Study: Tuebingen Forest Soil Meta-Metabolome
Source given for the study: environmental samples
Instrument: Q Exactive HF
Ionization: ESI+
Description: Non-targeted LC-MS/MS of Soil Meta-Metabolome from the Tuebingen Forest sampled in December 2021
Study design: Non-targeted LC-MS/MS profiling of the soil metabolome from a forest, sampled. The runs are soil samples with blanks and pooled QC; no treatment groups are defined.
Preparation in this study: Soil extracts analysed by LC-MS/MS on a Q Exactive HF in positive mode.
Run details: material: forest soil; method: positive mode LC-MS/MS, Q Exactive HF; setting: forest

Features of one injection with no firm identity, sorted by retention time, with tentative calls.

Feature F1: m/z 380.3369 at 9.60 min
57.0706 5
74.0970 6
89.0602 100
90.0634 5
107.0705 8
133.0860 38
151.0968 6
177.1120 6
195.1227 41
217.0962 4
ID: [M+NH4]+ of C20H42O5; a weak lead is 3,6,9,12-Tetraoxatetracosan-1-ol, CCCCCCCCCCCCOCCOCCOCCOCCO or something close to it. Class: Organooxygen compounds.
Ranked candidates for C20H42O5 [M+NH4]+: 0.69 3,6,9,12-Tetraoxatetracosan-1-ol, CCCCCCCCCCCCOCCOCCOCCOCCO; 0.09 2-[2-[2-(2-dodecan-2-yloxyethoxy)ethoxy]ethoxy]ethanol, CCCCCCCCCCC(C)OCCOCCOCCOCCO; 0.06 2-[2-[2-(2-dodecan-3-yloxyethoxy)ethoxy]ethoxy]ethanol, CCCCCCCCCC(CC)OCCOCCOCCOCCO; 0.16 not listed

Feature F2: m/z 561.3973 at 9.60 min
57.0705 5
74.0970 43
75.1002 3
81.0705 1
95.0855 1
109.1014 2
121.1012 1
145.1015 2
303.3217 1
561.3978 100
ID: Best ion formula, uncertain: C28H58NaO9+. This ion alone may not settle the call.

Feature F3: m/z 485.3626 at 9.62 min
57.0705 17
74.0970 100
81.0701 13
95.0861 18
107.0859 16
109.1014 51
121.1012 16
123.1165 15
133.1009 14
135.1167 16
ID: The ion is C31H49O4+.

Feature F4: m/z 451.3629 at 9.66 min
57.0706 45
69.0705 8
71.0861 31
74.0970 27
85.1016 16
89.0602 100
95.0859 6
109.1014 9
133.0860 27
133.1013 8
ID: [M+H]+ of C24H50O7; a weak lead is Hexaethylene glycol monododecyl ether, CCCCCCCCCCCCOCCOCCOCCOCCOCCOCCO or something close to it. Class: Organooxygen compounds.
Ranked candidates for C24H50O7 [M+H]+: 0.52 Hexaethylene glycol monododecyl ether, CCCCCCCCCCCCOCCOCCOCCOCCOCCOCCO; 0.48 not listed

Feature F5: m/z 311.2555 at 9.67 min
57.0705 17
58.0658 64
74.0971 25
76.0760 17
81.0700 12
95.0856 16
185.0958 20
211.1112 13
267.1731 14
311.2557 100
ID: Best ion formula, uncertain: C17H36NaO3+. This ion alone may not settle the call. Some main peaks are unassigned, so the spectrum may be mixed.

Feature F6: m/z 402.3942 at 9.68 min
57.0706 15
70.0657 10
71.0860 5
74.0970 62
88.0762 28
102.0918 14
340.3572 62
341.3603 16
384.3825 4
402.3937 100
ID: [M+H]+ of C24H51NO3; a weak lead is 2-[2-(2-hydroxyethoxy)ethyl-octadecylamino]ethanol, CCCCCCCCCCCCCCCCCCN(CCO)CCOCCO or something close to it. Class: Organonitrogen compounds.
Ranked candidates for C24H51NO3 [M+H]+: 0.57 2-[2-(2-hydroxyethoxy)ethyl-octadecylamino]ethanol, CCCCCCCCCCCCCCCCCCN(CCO)CCOCCO; 0.43 not listed

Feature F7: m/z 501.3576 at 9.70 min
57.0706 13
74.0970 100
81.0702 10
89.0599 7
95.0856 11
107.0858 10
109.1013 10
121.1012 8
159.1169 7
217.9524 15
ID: C31H49O5+; most likely C31H48O5 as [M+H]+. No structure assigned. Some main peaks are unassigned, so the spectrum may be mixed.

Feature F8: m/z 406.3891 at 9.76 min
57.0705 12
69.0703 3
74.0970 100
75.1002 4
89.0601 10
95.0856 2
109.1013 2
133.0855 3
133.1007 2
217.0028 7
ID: Best ion formula, uncertain: C23H52NO4+.

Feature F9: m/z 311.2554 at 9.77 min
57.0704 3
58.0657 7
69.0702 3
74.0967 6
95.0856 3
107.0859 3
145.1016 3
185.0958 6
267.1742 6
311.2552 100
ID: The ion is C17H36NaO3+. This ion alone may not settle the call.

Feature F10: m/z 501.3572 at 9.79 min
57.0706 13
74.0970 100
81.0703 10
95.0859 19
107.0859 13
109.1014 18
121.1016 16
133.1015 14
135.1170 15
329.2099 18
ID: C31H49O5+; most likely C31H48O5 as [M+H]+. No structure assigned.

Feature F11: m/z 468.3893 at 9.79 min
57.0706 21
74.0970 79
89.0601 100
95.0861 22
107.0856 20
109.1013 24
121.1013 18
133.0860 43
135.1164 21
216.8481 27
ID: Best ion formula, uncertain: C24H54NO7+. This scan alone may not settle the call.

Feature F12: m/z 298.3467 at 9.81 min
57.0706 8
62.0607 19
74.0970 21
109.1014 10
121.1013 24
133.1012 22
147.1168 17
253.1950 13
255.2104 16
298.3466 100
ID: Best ion formula, uncertain: C20H44N+.

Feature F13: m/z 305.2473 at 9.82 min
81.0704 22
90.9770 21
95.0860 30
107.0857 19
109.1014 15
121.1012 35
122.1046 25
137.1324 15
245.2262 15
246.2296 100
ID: Neutral losses: C2H4O2 to 245.2262. The ion is C20H33O2+. Some main peaks are unassigned, so the spectrum may be mixed.

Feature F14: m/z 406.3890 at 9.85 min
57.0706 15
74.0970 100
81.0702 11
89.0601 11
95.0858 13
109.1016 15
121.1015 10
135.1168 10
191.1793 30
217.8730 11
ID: Best ion formula, uncertain: C23H52NO4+. This scan alone may not settle the call.

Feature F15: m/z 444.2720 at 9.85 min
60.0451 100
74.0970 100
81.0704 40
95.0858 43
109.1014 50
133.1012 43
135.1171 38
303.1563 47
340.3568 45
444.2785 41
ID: Small ions: 135.1171 C10H15+, 133.1012 C10H13+, 109.1014 C8H13+, 95.0858 C7H11+, 74.0970 C4H12N+.

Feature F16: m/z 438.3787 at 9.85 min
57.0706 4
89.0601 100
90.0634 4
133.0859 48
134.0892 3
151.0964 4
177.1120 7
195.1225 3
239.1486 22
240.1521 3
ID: C23H52NO6+; most likely C23H48O6 as [M+NH4]+. No structure assigned. Class: Organooxygen compounds.
Ranked candidates for C23H48O6 [M+NH4]+: 0.20 2-[2-[2-[2-(2-tridecoxyethoxy)ethoxy]ethoxy]ethoxy]ethanol, CCCCCCCCCCCCCOCCOCCOCCOCCOCCO; 0.11 CCCCCCCCCCCC(C)OCCOCCOCCOCCOCCO (in silico); 0.69 not listed

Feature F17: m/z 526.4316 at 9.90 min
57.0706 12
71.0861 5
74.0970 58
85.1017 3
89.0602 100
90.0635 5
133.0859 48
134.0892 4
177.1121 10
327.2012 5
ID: Fragment formulas: 327.2012 C14H31O8+, 71.0861 C5H11+, 57.0706 C4H9+. Best ion formula, uncertain: C27H60NO8+. Class: Organooxygen compounds.

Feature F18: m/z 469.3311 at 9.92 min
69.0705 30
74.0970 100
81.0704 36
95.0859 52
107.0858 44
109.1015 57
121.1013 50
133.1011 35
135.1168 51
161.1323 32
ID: C30H45O4+; most likely C30H44O4 as [M+H]+. No structure assigned. Class: Prenol lipids.

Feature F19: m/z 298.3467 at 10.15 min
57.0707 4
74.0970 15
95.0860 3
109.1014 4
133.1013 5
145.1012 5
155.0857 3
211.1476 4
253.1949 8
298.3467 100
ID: Peaks explained: 74.0970 C4H12N+, 57.0707 C4H9+. The ion is C20H44N+.

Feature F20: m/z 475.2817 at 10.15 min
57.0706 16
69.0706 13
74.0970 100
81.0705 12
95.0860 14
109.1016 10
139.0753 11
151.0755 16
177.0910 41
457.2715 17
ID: Neutral losses: H2O to 457.2715. Small ions: 151.0755 C9H11O2+, 109.1016 C8H13+, 95.0860 C7H11+.

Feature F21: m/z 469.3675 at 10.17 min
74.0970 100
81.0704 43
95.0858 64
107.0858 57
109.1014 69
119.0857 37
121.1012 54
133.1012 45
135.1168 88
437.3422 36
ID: Neutral losses: CH4O to 437.3422. The ion is C31H49O3+.

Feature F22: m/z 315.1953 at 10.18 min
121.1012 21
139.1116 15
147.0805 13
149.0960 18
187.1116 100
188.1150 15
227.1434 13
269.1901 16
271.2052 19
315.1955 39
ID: Neutral losses: CO2 to 271.2052, CH2O2 to 269.1901. Main product ions: 271.2052 C19H27O+, 187.1116 C13H15O+, 121.1012 C9H13+. [M+H]+ of C20H26O3; probably CC(C)c1ccc2c(c1)C(=O)CC1C(C)(C(=O)O)CCCC21C or a near isomer.
Ranked candidates for C20H26O3 [M+H]+: 0.29 CC(C)c1ccc2c(c1)C(=O)CC1C(C)(C(=O)O)CCCC21C; 0.12 CC(C)c1ccc2c(c1)C(=O)CC1C(C)(OC=O)CCCC21C; 0.07 12-Oxograndiflorenic acid, C=C1CC23CCC4C(C)(C(=O)O)CCCC4(C)C2=CC(=O)C1C3; 0.04 CC(C)c1ccc2c(c1)C(=O)CC1(C)C(C(=O)O)CCCC21C; 0.03 CC(C)c1ccc2c(c1)C(=O)CC1C(C)(C)CCCC21C(=O)O; 0.45 not listed

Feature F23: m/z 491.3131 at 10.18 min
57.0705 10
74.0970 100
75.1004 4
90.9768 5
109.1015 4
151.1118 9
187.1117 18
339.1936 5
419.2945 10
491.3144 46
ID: C30H44NaO4+; most likely C30H44O4 as [M+Na]+. No structure assigned. Some main peaks are unassigned, so the spectrum may be mixed.

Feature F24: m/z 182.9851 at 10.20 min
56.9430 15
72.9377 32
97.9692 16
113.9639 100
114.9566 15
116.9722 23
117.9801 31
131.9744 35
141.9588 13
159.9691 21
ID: Likely inorganic or metal-containing ion.

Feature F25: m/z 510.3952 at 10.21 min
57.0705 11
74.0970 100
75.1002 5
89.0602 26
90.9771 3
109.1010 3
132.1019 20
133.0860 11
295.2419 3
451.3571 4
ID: Best ion formula, uncertain: C33H52NO3+.

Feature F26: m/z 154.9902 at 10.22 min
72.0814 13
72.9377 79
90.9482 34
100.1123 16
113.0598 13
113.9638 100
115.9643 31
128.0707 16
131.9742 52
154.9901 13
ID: Likely inorganic or metal-containing ion.

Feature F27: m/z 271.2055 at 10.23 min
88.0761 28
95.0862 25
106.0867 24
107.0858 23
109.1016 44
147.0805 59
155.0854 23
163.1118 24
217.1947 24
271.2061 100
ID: Small ions: 163.1118 C11H15O+, 155.0854 C12H11+, 109.1016 C8H13+, 107.0858 C8H11+.

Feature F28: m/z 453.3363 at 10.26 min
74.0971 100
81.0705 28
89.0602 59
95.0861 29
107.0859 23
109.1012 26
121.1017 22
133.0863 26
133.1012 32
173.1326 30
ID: Peaks explained: 173.1326 C13H17+, 133.1012 C10H13+, 95.0861 C7H11+, 81.0705 C6H9+. The ion is C30H45O3+.

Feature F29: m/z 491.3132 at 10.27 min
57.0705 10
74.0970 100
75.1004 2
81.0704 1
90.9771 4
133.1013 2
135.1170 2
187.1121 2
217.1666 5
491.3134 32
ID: The ion is C30H44NaO4+. This ion alone may not settle the call. Some main peaks are unassigned, so the spectrum may be mixed.

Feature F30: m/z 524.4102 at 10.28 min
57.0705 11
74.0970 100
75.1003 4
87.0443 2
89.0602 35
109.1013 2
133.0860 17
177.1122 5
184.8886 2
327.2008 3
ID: Best ion formula, uncertain: C34H54NO3+.
